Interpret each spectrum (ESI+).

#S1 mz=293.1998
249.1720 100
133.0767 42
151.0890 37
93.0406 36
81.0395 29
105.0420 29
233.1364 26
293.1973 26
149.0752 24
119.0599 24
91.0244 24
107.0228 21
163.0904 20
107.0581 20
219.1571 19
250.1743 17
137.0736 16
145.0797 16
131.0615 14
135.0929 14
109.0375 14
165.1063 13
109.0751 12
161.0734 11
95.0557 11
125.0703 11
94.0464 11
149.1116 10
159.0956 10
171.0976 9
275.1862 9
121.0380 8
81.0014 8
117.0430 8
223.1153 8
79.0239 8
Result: By mass alone: 119.0599 C7H7N2+. Observed at 4.9 min.

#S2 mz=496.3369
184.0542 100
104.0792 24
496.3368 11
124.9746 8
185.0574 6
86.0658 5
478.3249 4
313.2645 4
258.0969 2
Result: Tentative formulas, best first: C30H46N3OS+ 0.12. Observed at 5.0 min.

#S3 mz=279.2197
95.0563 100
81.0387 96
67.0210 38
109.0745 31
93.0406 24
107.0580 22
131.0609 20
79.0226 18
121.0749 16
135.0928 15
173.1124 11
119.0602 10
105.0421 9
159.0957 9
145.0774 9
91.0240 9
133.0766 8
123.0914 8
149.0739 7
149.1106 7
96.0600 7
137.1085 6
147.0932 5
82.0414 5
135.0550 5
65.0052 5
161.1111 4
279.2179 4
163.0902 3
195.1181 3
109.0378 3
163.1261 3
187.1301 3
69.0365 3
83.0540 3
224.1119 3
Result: Unassigned. Observed at 5.0 min.

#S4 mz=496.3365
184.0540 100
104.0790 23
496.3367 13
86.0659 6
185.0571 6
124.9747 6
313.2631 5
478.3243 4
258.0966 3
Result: Tentative formulas, best first: C30H46N3OS+ 0.18. Observed at 5.0 min.

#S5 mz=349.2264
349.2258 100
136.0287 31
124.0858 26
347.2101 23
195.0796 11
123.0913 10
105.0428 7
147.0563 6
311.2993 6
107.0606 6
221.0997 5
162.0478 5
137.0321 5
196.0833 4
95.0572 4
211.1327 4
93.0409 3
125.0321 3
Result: By mass alone: 123.0913 C7H11N2+, 107.0606 C6H7N2+. Observed at 5.0 min.

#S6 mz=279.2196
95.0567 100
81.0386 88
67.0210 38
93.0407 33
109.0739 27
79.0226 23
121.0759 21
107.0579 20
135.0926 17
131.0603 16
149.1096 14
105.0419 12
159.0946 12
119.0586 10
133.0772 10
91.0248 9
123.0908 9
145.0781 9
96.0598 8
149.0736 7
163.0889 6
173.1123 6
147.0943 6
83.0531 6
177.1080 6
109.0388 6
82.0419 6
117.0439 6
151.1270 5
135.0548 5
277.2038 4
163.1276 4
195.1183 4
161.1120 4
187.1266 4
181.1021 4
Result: By mass alone: 121.0759 C7H9N2+. Observed at 5.1 min.

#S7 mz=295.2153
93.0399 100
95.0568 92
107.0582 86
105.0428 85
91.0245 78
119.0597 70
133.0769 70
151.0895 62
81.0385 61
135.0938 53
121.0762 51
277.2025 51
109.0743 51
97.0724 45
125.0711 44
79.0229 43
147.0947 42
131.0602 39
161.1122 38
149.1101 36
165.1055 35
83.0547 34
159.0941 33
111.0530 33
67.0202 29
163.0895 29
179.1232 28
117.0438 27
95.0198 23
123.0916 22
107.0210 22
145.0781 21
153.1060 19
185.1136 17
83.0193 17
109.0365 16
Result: By mass alone: 131.0602 C8H7N2+, 123.0916 C7H11N2+, 121.0762 C7H9N2+. Observed at 5.1 min.

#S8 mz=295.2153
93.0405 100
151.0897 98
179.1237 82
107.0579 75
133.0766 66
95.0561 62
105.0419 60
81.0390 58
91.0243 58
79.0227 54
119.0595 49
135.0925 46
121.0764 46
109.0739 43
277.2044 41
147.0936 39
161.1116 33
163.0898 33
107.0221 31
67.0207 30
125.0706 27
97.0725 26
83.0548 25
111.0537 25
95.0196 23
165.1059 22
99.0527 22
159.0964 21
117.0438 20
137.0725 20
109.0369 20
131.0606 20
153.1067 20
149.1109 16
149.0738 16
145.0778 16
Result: Precursor loses H2O to 277.2044. By mass alone: 131.0606 C8H7N2+, 121.0764 C7H9N2+. Observed at 5.1 min.

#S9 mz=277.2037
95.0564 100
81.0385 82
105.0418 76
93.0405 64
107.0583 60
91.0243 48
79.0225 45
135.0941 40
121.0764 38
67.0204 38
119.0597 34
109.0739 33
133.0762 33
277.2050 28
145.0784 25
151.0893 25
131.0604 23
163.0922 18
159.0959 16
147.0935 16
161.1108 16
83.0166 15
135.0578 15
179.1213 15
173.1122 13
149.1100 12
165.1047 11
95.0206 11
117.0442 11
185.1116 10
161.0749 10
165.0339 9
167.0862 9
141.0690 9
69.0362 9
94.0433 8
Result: By mass alone: 133.0762 C8H9N2+, 131.0604 C8H7N2+, 121.0764 C7H9N2+. Observed at 5.1 min.

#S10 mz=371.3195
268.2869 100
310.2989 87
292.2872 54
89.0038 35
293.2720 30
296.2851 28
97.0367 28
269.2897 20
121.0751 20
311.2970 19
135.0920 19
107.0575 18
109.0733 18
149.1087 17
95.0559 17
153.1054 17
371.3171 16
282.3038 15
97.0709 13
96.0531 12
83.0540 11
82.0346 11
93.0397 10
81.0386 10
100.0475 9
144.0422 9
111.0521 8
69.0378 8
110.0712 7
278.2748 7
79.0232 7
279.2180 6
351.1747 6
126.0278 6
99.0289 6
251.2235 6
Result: Precursor loses C2H4O2 to 311.2970, C6H6 to 293.2720. By mass alone: 135.0920 C8H11N2+, 110.0712 C5H8N3+. Observed at 5.2 min.

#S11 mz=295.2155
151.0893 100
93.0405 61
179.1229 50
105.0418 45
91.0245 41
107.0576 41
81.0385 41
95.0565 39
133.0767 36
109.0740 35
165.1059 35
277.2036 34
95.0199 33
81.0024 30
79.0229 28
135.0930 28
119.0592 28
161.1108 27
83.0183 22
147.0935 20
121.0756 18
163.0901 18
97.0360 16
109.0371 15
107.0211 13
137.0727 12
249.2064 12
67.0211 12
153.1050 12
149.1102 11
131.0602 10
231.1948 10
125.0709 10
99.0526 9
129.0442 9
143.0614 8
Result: Precursor loses H2O to 277.2036. By mass alone: 131.0602 C8H7N2+, 121.0756 C7H9N2+. Observed at 5.2 min.

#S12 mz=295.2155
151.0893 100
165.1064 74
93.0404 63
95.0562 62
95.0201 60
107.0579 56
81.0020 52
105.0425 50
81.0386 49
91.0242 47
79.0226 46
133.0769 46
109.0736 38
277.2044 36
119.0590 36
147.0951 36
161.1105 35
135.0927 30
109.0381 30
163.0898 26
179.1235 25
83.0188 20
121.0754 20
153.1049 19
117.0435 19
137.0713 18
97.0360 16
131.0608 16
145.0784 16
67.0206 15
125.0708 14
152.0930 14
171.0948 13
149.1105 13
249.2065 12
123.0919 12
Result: Precursor loses H2O to 277.2044. By mass alone: 131.0608 C8H7N2+, 123.0919 C7H11N2+. Observed at 5.2 min.

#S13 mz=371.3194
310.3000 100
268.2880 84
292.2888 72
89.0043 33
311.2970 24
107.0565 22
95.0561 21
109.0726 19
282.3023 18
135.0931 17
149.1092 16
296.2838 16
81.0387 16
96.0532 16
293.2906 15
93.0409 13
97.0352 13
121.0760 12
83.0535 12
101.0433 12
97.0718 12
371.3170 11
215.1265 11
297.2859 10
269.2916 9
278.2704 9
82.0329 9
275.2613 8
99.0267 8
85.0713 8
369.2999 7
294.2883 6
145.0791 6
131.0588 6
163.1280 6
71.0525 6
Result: Precursor loses C2H4O2 to 311.2970. By mass alone: 121.0760 C7H9N2+. Observed at 5.2 min.

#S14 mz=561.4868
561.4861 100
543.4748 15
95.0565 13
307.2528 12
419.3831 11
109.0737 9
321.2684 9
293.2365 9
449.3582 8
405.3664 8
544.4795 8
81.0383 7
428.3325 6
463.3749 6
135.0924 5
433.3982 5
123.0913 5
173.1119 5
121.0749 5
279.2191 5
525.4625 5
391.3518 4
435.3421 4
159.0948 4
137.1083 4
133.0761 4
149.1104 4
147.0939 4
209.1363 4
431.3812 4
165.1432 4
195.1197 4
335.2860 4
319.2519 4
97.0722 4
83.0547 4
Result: Precursor loses H2O to 543.4748. By mass alone: 133.0761 C8H9N2+, 123.0913 C7H11N2+. Observed at 5.3 min.

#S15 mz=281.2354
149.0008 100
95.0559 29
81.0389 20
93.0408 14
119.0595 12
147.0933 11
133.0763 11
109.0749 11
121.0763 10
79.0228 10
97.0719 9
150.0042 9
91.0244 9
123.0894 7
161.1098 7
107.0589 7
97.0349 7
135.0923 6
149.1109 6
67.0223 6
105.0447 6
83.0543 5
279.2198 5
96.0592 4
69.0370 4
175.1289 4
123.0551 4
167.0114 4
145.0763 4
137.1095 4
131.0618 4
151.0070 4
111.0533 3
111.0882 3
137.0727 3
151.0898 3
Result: By mass alone: 121.0763 C7H9N2+. Observed at 5.3 min.

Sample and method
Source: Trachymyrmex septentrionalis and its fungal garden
MS platform: impact HD
Latitude and longitude as deposited: 39.71 N, 74.66 W
Extract: dichloromethane:methanol 2:1
Material: fungus garden
Study: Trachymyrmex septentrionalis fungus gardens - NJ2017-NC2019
